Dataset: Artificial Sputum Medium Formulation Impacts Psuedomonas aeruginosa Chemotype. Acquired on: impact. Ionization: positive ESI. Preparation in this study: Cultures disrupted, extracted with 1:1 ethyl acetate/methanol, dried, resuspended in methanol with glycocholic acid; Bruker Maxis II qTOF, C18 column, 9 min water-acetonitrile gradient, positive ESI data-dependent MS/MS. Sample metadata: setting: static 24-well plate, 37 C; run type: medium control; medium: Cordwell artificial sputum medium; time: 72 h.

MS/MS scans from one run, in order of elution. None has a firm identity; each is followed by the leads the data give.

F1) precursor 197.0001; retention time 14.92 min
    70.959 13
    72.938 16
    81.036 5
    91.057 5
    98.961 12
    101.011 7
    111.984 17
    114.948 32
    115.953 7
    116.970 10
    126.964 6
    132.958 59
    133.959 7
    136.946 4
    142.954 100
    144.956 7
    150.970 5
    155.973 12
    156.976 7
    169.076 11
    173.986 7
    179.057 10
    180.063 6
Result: Reads as inorganic or metal-containing ion. Confidence 0.80.

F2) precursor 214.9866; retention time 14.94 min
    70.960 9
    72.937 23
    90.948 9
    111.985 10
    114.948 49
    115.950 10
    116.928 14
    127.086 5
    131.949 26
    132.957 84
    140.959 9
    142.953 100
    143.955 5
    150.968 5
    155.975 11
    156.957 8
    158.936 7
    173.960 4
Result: Reads as inorganic or metal-containing ion. Confidence 0.80.

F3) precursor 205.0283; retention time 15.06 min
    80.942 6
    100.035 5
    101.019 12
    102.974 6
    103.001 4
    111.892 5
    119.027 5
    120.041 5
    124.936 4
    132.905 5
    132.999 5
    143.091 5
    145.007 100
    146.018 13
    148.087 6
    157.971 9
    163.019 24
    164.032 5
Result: Precursor loses C2H2O to 163.019, C2H4O2 to 145.007.
